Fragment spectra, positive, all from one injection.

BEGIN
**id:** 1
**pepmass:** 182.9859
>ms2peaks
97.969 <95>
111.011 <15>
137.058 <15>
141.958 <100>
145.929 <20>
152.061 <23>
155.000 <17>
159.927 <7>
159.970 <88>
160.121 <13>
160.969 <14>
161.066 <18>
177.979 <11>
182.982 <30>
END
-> Likely iron adduct ion: FeC5H7N2O2+. Retention time: 1.0 min.

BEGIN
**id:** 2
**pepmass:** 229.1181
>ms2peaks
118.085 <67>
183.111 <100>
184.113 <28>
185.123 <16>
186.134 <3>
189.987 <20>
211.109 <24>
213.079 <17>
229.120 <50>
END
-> Precursor loses H2O to 211.109, CH2O2 to 183.111. Ion C10H17N2O4+, likely [M+H]+ of C10H16N2O4; structure open. Retention time: 1.1 min.
Structure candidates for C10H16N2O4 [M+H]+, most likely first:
  Pyroglutamylvaline, CC(C)C(NC(=O)C1CCC(=O)N1)C(=O)O: 26%
  not listed: 74%

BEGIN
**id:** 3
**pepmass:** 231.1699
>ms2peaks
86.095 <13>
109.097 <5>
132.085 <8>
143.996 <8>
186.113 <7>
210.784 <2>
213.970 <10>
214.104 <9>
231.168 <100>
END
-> Precursor loses C2H7N to 186.113. Tentative composition C11H23N2O3+. A better scan would help confirm this. Retention time: 1.2 min.

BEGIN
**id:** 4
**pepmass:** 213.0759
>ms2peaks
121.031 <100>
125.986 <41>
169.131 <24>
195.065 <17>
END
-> Precursor loses H2O to 195.065. Tentative composition C10H13O5+. Much of the strong signal is not assigned to this ion. Retention time: 1.5 min.

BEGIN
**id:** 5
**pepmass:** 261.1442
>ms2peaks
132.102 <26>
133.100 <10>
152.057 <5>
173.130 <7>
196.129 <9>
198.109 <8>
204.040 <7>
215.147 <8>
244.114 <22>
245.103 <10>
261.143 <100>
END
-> Precursor loses C5H7NO3 to 132.102. Tentatively gamma-Glutamylleucine, CC(C)CC(NC(=O)CCC(N)C(=O)O)C(=O)O or a related isomer (C11H20N2O5, [M+H]+). Retention time: 1.6 min.

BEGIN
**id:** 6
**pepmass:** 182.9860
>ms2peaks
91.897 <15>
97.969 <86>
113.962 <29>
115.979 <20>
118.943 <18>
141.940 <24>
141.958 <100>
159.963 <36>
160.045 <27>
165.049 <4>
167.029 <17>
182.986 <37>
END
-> Reads as inorganic or metal-containing ion. A better scan would help confirm this. Retention time: 1.6 min.

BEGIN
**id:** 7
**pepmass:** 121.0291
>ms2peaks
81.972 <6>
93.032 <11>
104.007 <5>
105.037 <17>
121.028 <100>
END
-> Tentative composition C7H5O2+. This ion alone may not settle the call. Retention time: 1.7 min.

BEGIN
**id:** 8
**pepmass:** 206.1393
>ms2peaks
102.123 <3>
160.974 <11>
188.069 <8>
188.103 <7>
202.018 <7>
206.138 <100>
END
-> Ion formula C9H20NO4+; adduct and structure open. A better scan would help confirm this. Retention time: 1.8 min.

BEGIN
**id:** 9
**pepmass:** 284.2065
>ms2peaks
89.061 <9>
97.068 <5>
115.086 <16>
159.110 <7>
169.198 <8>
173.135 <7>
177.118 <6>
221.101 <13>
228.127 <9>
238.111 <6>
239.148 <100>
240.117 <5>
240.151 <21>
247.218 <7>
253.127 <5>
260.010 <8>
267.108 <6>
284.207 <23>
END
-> Precursor loses C2H7N to 239.148. Ion C12H30NO6+, likely [M+NH4]+ of C12H26O6; structure open. Class: Organooxygen compounds. A better scan would help confirm this. Retention time: 1.8 min.
Structure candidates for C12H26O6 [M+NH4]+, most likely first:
  3,6,9,12,15-Pentaoxaheptadecan-1-ol, CCOCCOCCOCCOCCOCCO: 49%
  not listed: 51%

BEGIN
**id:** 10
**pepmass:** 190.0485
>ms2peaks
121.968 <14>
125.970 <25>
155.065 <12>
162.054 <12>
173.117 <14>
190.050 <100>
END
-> Precursor loses CO to 162.054. Tentative composition C10H8NO3+. A better scan would help confirm this. Retention time: 1.8 min.

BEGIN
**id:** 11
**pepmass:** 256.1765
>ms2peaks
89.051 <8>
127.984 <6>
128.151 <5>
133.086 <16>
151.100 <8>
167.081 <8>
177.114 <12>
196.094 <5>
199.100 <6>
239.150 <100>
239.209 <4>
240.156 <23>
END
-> Precursor loses NH3 to 239.150. [M+NH4]+ of C10H22O6, probably pentaethylene glycol, OCCOCCOCCOCCOCCO. Retention time: 1.9 min.
Structure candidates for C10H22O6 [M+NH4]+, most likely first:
  pentaethylene glycol, OCCOCCOCCOCCOCCO: 88%
  not listed: 12%

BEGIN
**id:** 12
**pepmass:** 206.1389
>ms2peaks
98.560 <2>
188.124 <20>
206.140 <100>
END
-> Ion formula C9H20NO4+; adduct and structure open. A better scan would help confirm this. Retention time: 1.9 min.

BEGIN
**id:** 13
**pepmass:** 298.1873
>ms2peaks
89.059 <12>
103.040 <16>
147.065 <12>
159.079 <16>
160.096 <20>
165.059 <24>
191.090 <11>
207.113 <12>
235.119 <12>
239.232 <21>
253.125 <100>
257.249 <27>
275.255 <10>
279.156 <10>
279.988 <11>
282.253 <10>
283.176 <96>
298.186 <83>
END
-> Fragments with one fitting formula: 89.059 C4H9O2+. Candidate ion formulas, none certain: C12H28NO7+, score 0.13. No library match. Retention time: 1.9 min.

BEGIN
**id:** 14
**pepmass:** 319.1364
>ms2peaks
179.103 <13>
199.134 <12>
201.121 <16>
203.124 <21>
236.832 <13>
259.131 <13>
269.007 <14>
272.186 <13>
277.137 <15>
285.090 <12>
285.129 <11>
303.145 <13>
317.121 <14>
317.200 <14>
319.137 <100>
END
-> Tentative composition C12H24NaO8+. This ion alone may not settle the call. Retention time: 1.9 min.

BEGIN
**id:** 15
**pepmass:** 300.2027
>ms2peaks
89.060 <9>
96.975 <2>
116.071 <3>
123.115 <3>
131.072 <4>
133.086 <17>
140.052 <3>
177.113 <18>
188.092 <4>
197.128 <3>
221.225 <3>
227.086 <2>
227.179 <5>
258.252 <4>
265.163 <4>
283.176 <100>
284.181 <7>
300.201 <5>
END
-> Precursor loses NH3 to 283.176. Tentative composition C12H30NO7+. This ion alone may not settle the call. Retention time: 2.0 min.

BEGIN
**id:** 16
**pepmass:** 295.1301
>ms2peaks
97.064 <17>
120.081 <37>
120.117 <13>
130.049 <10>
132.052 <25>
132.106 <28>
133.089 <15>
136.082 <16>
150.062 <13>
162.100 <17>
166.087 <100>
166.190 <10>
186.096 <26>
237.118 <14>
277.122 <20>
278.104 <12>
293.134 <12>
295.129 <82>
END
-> Precursor loses NH3 to 278.104, H2O to 277.122, C5H7NO3 to 166.087. [M+H]+ of C14H18N2O5, probably Glutamylphenylalanine, NC(CCC(=O)NC(Cc1ccccc1)C(=O)O)C(=O)O. Class: Carboxylic acids and derivatives. Retention time: 2.0 min.
Structure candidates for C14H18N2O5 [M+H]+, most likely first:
  Glutamylphenylalanine, NC(CCC(=O)NC(Cc1ccccc1)C(=O)O)C(=O)O: 84%
  not listed: 16%

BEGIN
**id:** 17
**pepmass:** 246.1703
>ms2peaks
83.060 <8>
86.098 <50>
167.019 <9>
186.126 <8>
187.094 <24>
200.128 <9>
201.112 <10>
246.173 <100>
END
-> Precursor loses C2H7N to 201.112, C2H6O to 200.128. Tentative composition C12H24NO4+. A better scan would help confirm this. Retention time: 2.1 min.

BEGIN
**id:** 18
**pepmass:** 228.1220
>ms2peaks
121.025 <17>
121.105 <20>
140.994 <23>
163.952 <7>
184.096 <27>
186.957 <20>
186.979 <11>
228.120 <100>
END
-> Tentative composition C11H18NO4+. A better scan would help confirm this. Retention time: 2.1 min.

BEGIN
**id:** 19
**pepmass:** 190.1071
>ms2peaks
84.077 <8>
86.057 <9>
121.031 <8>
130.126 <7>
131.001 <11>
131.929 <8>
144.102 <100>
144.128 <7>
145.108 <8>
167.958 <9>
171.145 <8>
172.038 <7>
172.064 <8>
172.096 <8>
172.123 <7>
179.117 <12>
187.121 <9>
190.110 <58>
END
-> Precursor loses CH2O2 to 144.102. Candidate ion formulas, none certain: C8H16NO4+, score 0.54. If right, neutral C8H15NO4, [M+H]+. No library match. Retention time: 2.1 min.

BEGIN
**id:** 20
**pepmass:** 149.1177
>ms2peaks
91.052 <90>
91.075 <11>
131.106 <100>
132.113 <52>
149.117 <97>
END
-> Precursor loses H2O to 131.106. Ion C7H17O3+, likely [M+H]+ of C7H16O3; structure open. A better scan would help confirm this. Retention time: 2.1 min.

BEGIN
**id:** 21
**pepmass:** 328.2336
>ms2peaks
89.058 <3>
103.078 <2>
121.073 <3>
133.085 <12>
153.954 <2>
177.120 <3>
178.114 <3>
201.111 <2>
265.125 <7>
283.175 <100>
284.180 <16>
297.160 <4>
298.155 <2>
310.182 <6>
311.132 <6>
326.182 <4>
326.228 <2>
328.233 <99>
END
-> Precursor loses C2H7N to 283.175. [M+NH4]+ of C14H30O7; best candidate, uncertain: CCOCCOCCOCCOCCOCCOCCO. Class: Organooxygen compounds. A better scan would help confirm this. Retention time: 2.2 min.
Structure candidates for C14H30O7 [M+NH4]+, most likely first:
  CCOCCOCCOCCOCCOCCOCCO: 57%
  not listed: 43%

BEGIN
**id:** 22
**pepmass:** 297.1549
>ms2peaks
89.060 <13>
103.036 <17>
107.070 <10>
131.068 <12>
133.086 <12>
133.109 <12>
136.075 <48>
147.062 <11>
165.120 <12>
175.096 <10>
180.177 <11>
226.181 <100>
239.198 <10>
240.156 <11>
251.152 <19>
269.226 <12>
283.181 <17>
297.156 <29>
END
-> Precursor loses CH2O2 to 251.152. Fragments with one fitting formula: 89.060 C4H9O2+. Formula: undetermined. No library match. Retention time: 2.2 min.

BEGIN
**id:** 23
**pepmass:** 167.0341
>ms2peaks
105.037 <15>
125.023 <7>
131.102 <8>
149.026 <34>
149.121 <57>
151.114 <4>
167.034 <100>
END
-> Precursor loses C2H2O to 125.023. Tentative composition C8H7O4+. A better scan would help confirm this. Retention time: 2.2 min.

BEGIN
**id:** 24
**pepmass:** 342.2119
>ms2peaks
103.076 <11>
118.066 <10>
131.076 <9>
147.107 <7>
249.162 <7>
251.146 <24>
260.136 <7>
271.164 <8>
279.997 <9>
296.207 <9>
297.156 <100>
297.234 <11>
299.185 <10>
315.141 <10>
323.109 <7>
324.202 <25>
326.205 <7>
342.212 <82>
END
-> Precursor loses H2O to 324.202, C2H7N to 297.156. Formula: undetermined. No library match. Retention time: 2.2 min.

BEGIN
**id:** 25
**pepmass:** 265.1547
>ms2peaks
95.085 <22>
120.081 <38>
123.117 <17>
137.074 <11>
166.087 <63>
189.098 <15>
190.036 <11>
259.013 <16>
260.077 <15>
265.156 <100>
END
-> Ion C14H21N2O3+, likely [M+H]+ of C14H20N2O3; structure open. A better scan would help confirm this. Retention time: 2.2 min.
Structure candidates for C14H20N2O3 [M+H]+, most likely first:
  Phenylalanylvaline, CC(C)C(NC(=O)C(N)Cc1ccccc1)C(=O)O: 31%
  not listed: 69%

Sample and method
Organism: Homo sapiens
Acquired on: maXis
Preparation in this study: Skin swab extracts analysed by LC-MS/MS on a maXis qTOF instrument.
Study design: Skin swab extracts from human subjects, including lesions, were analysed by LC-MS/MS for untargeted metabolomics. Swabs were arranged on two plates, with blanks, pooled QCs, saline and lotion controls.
Material: skin swab extract
Dataset: skin swabs
MassIVE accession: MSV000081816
